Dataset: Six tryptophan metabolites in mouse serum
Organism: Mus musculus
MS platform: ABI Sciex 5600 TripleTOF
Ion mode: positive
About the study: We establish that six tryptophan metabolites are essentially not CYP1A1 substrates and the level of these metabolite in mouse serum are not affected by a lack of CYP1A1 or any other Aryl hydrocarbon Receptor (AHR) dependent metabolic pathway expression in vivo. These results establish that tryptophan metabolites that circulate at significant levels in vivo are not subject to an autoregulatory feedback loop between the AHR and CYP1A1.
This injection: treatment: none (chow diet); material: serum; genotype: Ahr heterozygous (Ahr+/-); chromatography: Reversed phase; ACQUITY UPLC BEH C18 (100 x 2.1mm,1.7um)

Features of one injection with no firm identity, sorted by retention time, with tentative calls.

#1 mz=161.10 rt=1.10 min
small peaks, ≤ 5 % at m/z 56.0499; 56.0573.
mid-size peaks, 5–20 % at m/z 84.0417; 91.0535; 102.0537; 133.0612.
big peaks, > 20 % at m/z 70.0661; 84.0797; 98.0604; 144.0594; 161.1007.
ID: Reads as inorganic or metal-containing ion. This scan alone may not settle the call. Estimated probability 0.78.

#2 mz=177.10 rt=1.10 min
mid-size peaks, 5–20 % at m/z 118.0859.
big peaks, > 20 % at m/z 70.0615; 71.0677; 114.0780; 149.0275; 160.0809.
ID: Reads as inorganic or metal-containing ion. This scan alone may not settle the call. Estimated probability 0.78.

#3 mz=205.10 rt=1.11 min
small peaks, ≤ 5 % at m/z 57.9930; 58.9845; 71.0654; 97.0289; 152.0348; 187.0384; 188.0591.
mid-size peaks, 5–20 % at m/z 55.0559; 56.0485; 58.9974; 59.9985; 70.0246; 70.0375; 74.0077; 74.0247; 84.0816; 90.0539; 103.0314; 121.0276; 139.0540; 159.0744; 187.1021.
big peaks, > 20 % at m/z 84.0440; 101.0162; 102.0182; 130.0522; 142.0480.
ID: Reads as inorganic or metal-containing ion. This scan alone may not settle the call. Estimated probability 0.78.

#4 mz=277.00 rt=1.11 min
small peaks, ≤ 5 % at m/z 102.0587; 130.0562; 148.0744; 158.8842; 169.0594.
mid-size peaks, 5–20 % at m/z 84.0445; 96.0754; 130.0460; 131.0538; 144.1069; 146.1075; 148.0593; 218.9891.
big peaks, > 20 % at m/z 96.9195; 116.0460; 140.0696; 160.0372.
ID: Reads as inorganic or metal-containing ion. This scan alone may not settle the call. Estimated probability 0.78.

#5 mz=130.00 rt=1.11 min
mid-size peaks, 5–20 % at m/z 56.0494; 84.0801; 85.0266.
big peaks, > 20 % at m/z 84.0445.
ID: Reads as inorganic or metal-containing ion. This scan alone may not settle the call. Estimated probability 0.78.

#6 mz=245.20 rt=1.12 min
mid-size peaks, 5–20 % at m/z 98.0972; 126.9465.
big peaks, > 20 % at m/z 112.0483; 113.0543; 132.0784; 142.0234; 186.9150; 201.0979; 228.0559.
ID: Reads as inorganic or metal-containing ion. This scan alone may not settle the call. Estimated probability 0.78.

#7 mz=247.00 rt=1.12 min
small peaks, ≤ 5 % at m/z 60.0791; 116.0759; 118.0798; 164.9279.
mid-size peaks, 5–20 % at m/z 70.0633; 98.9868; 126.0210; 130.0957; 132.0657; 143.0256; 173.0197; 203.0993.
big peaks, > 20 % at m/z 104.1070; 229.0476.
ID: Reads as inorganic or metal-containing ion. This scan alone may not settle the call. Estimated probability 0.78.

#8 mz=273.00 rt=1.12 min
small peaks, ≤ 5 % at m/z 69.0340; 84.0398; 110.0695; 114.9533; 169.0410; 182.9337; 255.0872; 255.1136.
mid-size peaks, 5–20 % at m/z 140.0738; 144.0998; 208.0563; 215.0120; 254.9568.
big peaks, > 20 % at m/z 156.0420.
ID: Reads as inorganic or metal-containing ion. This scan alone may not settle the call. Estimated probability 0.78.
